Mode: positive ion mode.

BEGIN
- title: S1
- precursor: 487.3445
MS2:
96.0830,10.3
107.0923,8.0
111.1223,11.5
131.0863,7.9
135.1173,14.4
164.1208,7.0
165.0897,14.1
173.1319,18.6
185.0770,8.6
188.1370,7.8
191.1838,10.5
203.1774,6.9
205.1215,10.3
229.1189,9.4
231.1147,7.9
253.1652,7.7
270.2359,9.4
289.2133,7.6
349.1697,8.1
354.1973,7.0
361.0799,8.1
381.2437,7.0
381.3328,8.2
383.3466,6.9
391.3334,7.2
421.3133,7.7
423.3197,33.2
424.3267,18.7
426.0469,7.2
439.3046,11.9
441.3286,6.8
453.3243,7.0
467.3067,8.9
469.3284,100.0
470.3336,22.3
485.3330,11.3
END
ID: The ion is C30H47O5+. A better scan would help confirm this. It comes off at 7.2 min.

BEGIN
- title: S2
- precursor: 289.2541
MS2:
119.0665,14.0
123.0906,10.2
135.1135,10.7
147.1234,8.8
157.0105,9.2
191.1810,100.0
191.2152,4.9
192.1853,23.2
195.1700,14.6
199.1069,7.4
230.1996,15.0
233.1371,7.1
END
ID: Tentative formulas, best first: C20H33O+, score 0.10. It comes off at 6.9 min.

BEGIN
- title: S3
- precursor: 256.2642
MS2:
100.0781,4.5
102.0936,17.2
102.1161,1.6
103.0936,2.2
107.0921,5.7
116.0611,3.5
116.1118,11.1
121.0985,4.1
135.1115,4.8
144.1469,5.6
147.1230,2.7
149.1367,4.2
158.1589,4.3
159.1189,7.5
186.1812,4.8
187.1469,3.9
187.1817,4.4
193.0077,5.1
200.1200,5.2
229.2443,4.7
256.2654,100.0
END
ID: Ion formula probably C16H34NO+. A better scan would help confirm this. It comes off at 7.2 min.

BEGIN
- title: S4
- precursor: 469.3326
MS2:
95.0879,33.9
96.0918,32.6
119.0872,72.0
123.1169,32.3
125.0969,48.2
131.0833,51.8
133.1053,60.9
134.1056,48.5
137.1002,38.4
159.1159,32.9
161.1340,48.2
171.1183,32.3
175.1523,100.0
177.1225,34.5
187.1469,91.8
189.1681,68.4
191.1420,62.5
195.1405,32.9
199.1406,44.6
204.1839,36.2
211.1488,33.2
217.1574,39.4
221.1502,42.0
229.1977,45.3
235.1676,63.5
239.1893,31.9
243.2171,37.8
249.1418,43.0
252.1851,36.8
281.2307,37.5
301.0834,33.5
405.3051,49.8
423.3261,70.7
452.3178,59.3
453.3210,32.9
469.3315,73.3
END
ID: Ion formula probably C30H45O4+. Some main peaks are unassigned, so the spectrum may be mixed. It comes off at 6.3 min.

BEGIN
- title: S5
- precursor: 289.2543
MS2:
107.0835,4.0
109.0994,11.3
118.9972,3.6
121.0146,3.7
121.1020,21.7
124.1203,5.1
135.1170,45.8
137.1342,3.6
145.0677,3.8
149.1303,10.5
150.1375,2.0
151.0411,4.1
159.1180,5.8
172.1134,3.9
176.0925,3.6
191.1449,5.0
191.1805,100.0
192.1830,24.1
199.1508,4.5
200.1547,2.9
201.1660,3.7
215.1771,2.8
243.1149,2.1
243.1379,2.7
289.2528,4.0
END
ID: By mass alone: 159.1180 C12H15+, 135.1170 C10H15+, 121.1020 C9H13+. Tentative formulas, best first: C20H33O+, score 0.40. It comes off at 6.9 min.

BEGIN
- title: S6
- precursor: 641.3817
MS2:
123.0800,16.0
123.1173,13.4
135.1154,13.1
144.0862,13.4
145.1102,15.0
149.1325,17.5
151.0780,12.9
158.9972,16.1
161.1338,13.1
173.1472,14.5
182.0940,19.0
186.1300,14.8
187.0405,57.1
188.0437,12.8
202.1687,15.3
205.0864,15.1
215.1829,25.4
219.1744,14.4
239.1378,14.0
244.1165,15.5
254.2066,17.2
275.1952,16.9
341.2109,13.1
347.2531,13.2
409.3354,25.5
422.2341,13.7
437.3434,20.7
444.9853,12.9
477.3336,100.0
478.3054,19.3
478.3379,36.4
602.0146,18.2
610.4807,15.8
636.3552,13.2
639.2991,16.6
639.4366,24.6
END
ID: Ion formula probably C39H54NaO6+. It comes off at 6.4 min.

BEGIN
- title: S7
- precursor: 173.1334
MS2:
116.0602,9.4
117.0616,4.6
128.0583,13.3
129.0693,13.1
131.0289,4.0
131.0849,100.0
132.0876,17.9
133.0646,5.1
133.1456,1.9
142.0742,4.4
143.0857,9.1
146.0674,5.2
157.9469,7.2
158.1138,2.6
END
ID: Ion formula probably C13H17+. A better scan would help confirm this. Confidence 0.86. It comes off at 6.7 min.
Fragment ions: m/z 129.0693 C10H9+; m/z 131.0849 C10H11+; m/z 143.0857 C11H11+

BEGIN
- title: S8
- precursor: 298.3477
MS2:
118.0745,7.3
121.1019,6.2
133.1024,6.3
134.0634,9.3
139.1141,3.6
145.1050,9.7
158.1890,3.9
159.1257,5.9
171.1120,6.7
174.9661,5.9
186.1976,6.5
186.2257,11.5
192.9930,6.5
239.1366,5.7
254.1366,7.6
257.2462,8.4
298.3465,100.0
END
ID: The ion is C20H44N+. A better scan would help confirm this. It comes off at 6.4 min.

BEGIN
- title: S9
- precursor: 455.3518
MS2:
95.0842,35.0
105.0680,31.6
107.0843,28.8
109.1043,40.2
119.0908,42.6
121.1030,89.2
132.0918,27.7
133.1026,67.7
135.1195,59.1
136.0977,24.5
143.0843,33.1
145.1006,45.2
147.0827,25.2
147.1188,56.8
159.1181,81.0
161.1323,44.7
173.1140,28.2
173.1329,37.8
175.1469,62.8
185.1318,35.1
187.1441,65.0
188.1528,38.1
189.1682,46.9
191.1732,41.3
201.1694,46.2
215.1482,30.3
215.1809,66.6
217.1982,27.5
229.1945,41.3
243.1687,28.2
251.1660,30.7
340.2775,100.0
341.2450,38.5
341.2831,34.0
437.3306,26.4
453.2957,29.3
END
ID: The ion is C30H47O3+. Some main peaks are unassigned, so the spectrum may be mixed. It comes off at 6.9 min.

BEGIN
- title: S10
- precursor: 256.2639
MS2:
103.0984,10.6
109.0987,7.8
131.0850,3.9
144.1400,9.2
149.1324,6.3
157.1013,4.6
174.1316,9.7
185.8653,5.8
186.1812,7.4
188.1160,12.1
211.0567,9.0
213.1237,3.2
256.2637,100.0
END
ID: Ion formula probably C16H34NO+. A better scan would help confirm this. It comes off at 7.2 min.

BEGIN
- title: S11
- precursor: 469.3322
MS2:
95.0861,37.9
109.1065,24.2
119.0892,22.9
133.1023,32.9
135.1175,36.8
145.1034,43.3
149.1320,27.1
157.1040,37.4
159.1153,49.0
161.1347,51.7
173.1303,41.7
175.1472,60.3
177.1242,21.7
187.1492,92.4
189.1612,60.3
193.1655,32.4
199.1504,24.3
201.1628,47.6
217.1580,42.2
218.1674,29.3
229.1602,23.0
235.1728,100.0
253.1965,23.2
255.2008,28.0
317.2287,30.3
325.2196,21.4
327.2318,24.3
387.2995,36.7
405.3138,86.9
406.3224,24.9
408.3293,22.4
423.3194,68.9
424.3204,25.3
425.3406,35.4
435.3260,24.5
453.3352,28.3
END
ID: The ion is C30H45O4+. It comes off at 6.3 min.

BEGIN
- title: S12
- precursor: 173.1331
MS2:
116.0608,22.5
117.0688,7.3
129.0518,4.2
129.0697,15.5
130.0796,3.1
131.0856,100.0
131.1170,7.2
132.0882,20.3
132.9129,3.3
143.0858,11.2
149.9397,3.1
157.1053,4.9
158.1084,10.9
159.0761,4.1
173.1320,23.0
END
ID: Ion formula probably C13H17+. A better scan would help confirm this. Confidence 0.89. It comes off at 6.6 min.
Fragment ions: m/z 117.0688 C9H9+; m/z 129.0697 C10H9+; m/z 131.0856 C10H11+; m/z 143.0858 C11H11+; m/z 158.1084 C12H14+•; m/z 173.1320 C13H17+ (precursor)

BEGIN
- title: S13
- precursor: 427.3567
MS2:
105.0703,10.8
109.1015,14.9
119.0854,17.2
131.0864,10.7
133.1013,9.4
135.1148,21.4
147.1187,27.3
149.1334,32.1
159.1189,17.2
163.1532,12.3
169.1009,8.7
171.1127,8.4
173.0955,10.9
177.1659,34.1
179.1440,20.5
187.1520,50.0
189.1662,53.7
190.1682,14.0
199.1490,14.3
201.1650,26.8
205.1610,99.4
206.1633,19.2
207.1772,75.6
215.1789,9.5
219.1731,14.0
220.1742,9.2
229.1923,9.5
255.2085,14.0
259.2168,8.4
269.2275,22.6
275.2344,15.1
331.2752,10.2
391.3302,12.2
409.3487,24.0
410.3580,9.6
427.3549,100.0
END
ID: Neutral losses: H2O to 409.3487. By mass alone: 149.1334 C11H17+, 133.1013 C10H13+, 131.0864 C10H11+, 119.0854 C9H11+, 109.1015 C8H13+, 105.0703 C8H9+. It comes off at 6.9 min.

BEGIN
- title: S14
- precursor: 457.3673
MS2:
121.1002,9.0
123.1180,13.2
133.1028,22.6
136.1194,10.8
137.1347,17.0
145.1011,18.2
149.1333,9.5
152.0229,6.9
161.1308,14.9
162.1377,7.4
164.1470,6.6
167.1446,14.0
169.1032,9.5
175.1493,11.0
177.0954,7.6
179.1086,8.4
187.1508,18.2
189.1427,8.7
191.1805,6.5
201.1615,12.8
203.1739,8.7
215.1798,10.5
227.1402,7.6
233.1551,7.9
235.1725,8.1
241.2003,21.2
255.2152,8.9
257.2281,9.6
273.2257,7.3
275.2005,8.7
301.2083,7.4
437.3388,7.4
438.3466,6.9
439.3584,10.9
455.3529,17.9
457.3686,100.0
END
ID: The ion is C30H49O3+. It comes off at 6.5 min.

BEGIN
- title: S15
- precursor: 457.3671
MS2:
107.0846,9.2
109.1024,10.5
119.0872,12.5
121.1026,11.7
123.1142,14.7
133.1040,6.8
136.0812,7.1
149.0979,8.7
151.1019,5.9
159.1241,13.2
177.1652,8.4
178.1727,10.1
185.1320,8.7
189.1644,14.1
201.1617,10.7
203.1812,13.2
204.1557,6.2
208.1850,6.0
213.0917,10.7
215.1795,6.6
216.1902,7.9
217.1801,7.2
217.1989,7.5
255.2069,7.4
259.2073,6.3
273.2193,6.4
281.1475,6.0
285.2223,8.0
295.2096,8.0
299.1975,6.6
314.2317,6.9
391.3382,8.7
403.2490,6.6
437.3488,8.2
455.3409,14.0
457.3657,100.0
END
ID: The ion is C30H49O3+. It comes off at 6.5 min.

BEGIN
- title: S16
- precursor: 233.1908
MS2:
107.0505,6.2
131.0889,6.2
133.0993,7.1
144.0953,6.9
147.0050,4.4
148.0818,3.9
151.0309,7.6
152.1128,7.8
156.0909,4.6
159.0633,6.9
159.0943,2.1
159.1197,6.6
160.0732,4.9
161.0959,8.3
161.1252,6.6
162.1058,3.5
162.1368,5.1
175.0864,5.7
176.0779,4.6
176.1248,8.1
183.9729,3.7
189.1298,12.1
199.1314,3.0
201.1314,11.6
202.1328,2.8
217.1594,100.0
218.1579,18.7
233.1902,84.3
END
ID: C16H25O+; most likely C16H24O as [M+H]+. No structure assigned. A better scan would help confirm this. Confidence 0.75. It comes off at 6.6 min.
Fragment ions: m/z 107.0505 C7H7O+; m/z 161.0959 C11H13O+; m/z 217.1594 C15H21O+; m/z 233.1902 C16H25O+ (precursor)

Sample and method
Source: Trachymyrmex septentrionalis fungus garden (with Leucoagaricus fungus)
MS platform: maXis
Study design: Fungus gardens of the ant Trachymyrmex septentrionalis were collected from colonies at several sites and extracted with dichloromethane-methanol. The study is a survey of fungus garden chemistry by LC-MS/MS, with solvent blanks and standard mixes as controls.
Sample: extract: dichloromethane-methanol 2:1; setting: North Carolina (colony collection site); health: healthy; material: fungus garden; latitude and longitude as deposited: 34.68 N, 78.60 W; method: UPLC C18 reversed phase, maXis Q-TOF, ESI positive
Project: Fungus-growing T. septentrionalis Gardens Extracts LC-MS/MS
